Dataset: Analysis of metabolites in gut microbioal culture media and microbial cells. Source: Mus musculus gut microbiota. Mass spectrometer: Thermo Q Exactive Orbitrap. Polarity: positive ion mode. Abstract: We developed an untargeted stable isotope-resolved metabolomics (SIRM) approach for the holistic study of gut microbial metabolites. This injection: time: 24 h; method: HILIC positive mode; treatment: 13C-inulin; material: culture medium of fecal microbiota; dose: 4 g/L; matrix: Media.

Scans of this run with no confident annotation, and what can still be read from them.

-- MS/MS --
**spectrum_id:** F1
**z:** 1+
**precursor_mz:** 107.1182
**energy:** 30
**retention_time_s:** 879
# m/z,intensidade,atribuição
53.0395,3,
60.0452,4,
60.0727,8,
61.0760,5,C2H9N2+
62.0608,100,C2H8NO+
63.0642,6,
79.0548,4,
89.0424,3,
90.0739,2,
91.0579,4,
105.0701,2,
105.0927,2,
ID: Ion formula probably C4H15N2O+. This ion alone may not settle the call.

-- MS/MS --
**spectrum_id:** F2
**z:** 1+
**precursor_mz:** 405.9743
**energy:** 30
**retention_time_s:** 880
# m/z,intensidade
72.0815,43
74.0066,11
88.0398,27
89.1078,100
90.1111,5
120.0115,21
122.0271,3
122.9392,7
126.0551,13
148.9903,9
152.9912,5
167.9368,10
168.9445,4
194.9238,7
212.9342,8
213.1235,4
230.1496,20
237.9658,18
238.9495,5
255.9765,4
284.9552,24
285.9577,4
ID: Small ions: 126.0551 C6H8NO2+, 89.1078 C4H13N2+, 88.0398 C3H6NO2+, 72.0815 C4H10N+.

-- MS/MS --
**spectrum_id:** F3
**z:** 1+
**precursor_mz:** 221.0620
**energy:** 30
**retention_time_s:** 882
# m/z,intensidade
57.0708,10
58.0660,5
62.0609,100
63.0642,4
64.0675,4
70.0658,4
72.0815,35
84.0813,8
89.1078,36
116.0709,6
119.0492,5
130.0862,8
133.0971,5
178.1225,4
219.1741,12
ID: Unknown.

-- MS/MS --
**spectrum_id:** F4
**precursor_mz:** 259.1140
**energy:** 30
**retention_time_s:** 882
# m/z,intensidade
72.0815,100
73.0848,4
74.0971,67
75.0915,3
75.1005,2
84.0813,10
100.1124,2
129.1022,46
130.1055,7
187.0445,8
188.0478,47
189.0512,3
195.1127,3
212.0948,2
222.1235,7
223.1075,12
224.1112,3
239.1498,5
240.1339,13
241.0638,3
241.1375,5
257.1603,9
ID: Not annotated. The spectrum may be mixed.

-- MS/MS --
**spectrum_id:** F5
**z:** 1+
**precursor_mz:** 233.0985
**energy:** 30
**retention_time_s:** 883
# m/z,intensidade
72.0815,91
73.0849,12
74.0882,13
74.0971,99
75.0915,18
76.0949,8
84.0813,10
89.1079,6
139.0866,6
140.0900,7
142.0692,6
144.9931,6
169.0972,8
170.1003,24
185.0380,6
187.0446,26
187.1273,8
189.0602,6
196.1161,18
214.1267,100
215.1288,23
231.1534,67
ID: No confident match or formula.

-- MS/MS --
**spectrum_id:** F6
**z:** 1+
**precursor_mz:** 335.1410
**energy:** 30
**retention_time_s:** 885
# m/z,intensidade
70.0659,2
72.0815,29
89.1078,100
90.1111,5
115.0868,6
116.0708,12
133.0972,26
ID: Small ions: 133.0972 C5H13N2O2+, 116.0708 C5H10NO2+, 115.0868 C5H11N2O+, 89.1078 C4H13N2+, 72.0815 C4H10N+. Candidate ion formulas, none certain: C17H23N2O3S+ (89% of fragment height).

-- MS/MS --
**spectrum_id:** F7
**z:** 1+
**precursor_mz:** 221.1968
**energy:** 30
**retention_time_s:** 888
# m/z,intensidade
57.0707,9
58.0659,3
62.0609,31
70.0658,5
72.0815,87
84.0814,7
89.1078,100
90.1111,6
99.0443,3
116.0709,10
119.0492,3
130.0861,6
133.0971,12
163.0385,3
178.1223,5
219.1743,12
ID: Small ions: 133.0971 C5H13N2O2+, 89.1078 C4H13N2+, 72.0815 C4H10N+. The spectrum may be mixed.

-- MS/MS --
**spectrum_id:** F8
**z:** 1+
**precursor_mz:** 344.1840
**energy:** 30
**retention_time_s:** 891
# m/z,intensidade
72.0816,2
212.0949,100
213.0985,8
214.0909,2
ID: Unknown.

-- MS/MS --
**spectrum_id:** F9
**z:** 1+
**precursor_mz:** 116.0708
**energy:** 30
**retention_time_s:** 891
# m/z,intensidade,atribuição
70.0659,100,C4H8N+
71.0692,5,
72.0815,4,
114.0552,5,
116.0708,34,precursor
ID: [M+H]+ of C5H9NO2; a weak lead is Proline, O=C(O)C1CCCN1 or something close to it.
Candidates for C5H9NO2 [M+H]+, with the chance of each: Proline, O=C(O)C1CCCN1, p=0.40 | something else, p=0.60

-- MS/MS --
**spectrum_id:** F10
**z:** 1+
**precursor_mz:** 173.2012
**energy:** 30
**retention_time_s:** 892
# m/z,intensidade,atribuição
58.0660,10,C3H8N+
70.0659,19,C4H8N+
72.0815,67,C4H10N+
84.0813,23,C5H10N+
86.0970,17,C5H12N+
100.1124,100,C6H14N+
116.0708,24,
125.1075,20,
127.0754,8,
128.1434,23,C8H18N+
130.0862,8,
146.0600,10,
154.0862,8,
155.0815,10,
155.1180,15,
156.0751,11,
157.0783,13,
157.0872,9,
158.1176,8,
171.1127,86,
171.1491,17,
173.2010,21,precursor
ID: C10H25N2+; most likely C10H24N2 as [M+H]+. No structure assigned.

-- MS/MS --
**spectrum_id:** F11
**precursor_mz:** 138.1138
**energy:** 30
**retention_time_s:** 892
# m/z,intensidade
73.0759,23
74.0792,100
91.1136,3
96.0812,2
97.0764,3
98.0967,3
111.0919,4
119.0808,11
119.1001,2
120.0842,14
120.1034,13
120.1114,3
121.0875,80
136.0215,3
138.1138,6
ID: Mass differences fit NH3 to 121.0875. Small ions: 73.0759 C3H9N2+. The spectrum may be mixed.

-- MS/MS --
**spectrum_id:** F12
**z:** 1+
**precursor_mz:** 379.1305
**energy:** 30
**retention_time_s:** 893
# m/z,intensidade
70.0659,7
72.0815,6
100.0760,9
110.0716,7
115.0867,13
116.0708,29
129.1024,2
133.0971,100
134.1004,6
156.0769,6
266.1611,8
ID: Small ions: 156.0769 C6H10N3O2+, 133.0971 C5H13N2O2+, 116.0708 C5H10NO2+, 115.0867 C5H11N2O+, 110.0716 C5H8N3+, 100.0760 C5H10NO+, 72.0815 C4H10N+.

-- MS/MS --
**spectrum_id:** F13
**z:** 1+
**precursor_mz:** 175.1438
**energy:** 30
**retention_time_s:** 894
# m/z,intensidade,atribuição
70.0659,28,C4H8N+
72.0815,100,C4H10N+
84.0813,41,C5H10N+
86.0969,10,C5H12N+
87.0097,12,
89.1078,11,C4H13N2+
100.1124,30,C6H14N+
116.0707,38,C5H10NO2+
128.1434,7,
130.0426,9,
130.0862,40,C6H12NO2+
133.0146,8,
146.0598,12,
156.0750,7,
157.0784,24,
157.0872,6,
158.0817,70,
158.0898,10,
158.1174,28,C8H16NO2+
159.0940,25,
160.0973,23,
175.1439,31,precursor
ID: C8H19N2O2+; most likely C8H18N2O2 as [M+H]+. No structure assigned.

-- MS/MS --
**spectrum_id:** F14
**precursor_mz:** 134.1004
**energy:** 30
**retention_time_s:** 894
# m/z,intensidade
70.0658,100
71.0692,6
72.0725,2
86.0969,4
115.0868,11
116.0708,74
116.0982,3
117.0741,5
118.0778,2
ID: [M+H]+ of C5H12N2O2, probably Ornithine, NCCCC(N)C(=O)O. What was isolated is the M+1 isotope of that ion.

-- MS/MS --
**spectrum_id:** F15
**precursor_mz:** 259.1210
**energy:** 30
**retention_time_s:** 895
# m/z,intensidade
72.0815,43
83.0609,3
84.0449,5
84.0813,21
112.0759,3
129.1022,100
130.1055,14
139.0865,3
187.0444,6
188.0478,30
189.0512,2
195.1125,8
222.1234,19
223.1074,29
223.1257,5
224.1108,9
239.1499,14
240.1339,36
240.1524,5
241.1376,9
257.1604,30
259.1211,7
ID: Small ions: 129.1022 C6H13N2O+, 84.0813 C5H10N+, 72.0815 C4H10N+.

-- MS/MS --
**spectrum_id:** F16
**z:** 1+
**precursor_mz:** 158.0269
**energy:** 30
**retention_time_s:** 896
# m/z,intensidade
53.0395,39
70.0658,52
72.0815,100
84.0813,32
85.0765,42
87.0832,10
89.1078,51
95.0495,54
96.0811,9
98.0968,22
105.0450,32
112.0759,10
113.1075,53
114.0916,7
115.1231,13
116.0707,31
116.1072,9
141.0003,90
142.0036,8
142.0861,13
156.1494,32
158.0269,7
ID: Ion formula C6H8NO2S+; adduct and structure open. Some main peaks are unassigned, so the spectrum may be mixed. The spectrum may be mixed.

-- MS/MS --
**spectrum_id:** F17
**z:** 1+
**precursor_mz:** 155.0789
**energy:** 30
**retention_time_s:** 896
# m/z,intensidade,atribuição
55.0550,5,C4H7+
58.0660,6,C3H8N+
70.0658,4,
72.0815,64,C4H10N+
76.0948,5,
85.0765,100,C4H9N2+
95.0859,6,
96.0811,12,
97.0651,4,
109.0650,5,
109.1013,8,
110.0714,8,
111.0806,14,
111.0918,3,
113.1075,23,
115.0867,3,
125.0710,5,
137.0960,3,
138.0523,22,C5H9NNaO2+
138.0911,5,
153.1019,3,
155.0798,21,precursor
ID: [M+Na]+ of C5H12N2O2, probably Ornithine, NCCCC(N)C(=O)O. Class: Carboxylic acids and derivatives. This ion alone may not settle the call.

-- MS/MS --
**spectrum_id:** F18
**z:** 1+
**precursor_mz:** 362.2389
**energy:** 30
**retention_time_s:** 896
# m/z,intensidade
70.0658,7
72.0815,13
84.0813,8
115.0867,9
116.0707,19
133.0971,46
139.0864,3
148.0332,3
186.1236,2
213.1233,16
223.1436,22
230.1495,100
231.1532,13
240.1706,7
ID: Small ions: 133.0971 C5H13N2O2+, 116.0707 C5H10NO2+, 115.0867 C5H11N2O+, 84.0813 C5H10N+, 72.0815 C4H10N+, 70.0658 C4H8N+. Candidate ion formulas, none certain: C15H32N5O5+ (87% of fragment height).

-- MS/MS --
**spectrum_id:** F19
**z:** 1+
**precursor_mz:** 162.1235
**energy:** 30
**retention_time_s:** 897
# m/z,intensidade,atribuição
70.0658,62,C4H8N+
72.0815,45,C4H10N+
74.0882,28,
75.0915,14,C3H11N2+
82.0657,25,C5H8N+
84.0813,26,C5H10N+
86.0605,62,C4H8NO+
89.0602,11,C4H9O2+
91.1145,62,
100.0219,14,
100.0760,23,C5H10NO+
102.0916,48,C5H12NO+
113.0711,21,C5H9N2O+
114.0551,13,
119.1180,45,C5H15N2O+
128.0706,100,
144.0806,35,
145.0970,90,C6H13N2O2+
146.0269,30,
146.0810,73,
146.1002,12,
162.1234,44,precursor
ID: Ion formula C6H16N3O2+; adduct and structure open.

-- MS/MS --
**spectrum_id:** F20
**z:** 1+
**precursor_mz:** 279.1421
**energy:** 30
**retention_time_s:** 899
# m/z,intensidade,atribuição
57.0708,1,C4H9+
70.0658,1,C4H8N+
72.0815,7,C4H10N+
84.0813,8,C5H10N+
86.0969,1,C5H12N+
89.1076,1,C4H13N2+
95.0607,3,C5H7N2+
110.0713,1,C5H8N3+
112.0760,1,C6H10NO+
129.1024,1,C6H13N2O+
130.0864,6,C6H12NO2+
132.0112,1,
142.9478,1,
149.0233,8,C8H5O3+
150.0369,2,
151.0865,3,C8H11N2O+
175.8350,1,
233.1278,1,
261.1341,11,
262.1163,4,C11H17N3NaO3+
262.1371,1,
279.1423,100,precursor
ID: Ion formula C11H20N4NaO3+; adduct and structure open. This ion alone may not settle the call.

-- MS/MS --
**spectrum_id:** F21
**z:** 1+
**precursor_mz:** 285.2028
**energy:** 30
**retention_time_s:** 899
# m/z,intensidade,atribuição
70.0658,7,C4H8N+
72.0815,20,C4H10N+
84.0813,24,C5H10N+
112.0871,8,C5H10N3+
129.1024,7,C6H13N2O+
130.0863,12,C6H12NO2+
156.1495,5,C8H18N3+
157.1082,7,C6H13N4O+
208.1441,5,C11H18N3O+
209.1281,28,
212.0949,31,
213.0690,8,
216.0799,8,
226.1548,6,C11H20N3O2+
239.1388,6,C10H17N5O2+•
251.1497,10,
252.1339,4,
268.1762,27,C12H22N5O2+
269.1460,4,
269.1605,11,
270.1293,6,
285.2030,100,precursor
ID: Ion formula probably C12H25N6O2+. This spectrum alone may not be enough to confirm it.
Candidates for C12H24N6O2 [M+H]+, with the chance of each: N=C(N)NCCCCNC(=O)C1CCCN1C(=O)CN (in silico), p=0.14 | something else, p=0.86

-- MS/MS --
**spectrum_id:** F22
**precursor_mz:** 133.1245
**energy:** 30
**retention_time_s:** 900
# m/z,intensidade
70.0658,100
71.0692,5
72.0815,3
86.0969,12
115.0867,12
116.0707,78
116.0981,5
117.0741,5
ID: Ion formula C6H15N2O+; adduct and structure open. What was isolated is the M+2 isotope of that ion. The spectrum may be mixed.
